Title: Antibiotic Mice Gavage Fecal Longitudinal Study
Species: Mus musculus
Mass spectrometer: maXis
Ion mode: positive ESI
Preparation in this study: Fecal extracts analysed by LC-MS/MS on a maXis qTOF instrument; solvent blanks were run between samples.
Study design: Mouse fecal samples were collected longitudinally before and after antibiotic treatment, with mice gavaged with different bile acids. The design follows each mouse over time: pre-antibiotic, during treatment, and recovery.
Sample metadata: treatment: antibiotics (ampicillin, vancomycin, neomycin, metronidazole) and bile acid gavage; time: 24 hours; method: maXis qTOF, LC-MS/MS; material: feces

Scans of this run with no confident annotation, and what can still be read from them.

add_spectrum(Id="F1", Pepmass=515.3209, RtS=307, mzs=[112.1128,116.0720,131.0885,141.0188,146.0961,148.1142,229.1458,256.1342,259.1787,260.1774,287.1389,287.1733,288.1837,322.2678,357.2090,399.1909,513.2809,515.3277], intensities=[18,10,5,6,18,7,6,6,100,27,6,29,9,7,4,5,6,6], ann=["","","","","C10H12N+","","","","C16H23N2O+","C17H24O2+•","C16H19N2O3+","C17H23N2O2+","","C15H36N3O4+","","C22H27N2O5+","",""])
-> Tentative composition C28H43N4O5+.

add_spectrum(Id="F2", Pepmass=573.2913, RtS=307, mzs=[77.0371,116.0722,120.0807,126.0223,159.1228,170.0815,172.0942,173.0991,177.0579,179.1185,190.0566,213.1279,251.1988,253.1920,263.1382,283.1654,284.1680,311.1415], intensities=[7,15,15,7,7,27,12,8,12,8,7,7,8,12,36,100,16,11], ann=["","","C8H10N+","","C6H15N4O+","C8H12NO3+","","","","","","","C16H27O2+","","C14H19N2O3+","C14H23N2O4+","","C23H19O+"])
-> Tentative composition C29H41N4O8+. This scan alone may not settle the call.

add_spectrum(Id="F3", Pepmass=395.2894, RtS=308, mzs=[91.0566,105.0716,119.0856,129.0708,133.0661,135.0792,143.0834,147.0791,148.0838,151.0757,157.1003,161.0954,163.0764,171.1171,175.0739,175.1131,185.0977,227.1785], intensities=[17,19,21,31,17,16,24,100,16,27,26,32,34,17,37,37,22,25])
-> Fragments with one fitting formula: 171.1171 C13H15+, 157.1003 C12H13+, 151.0757 C9H11O2+, 119.0856 C9H11+.
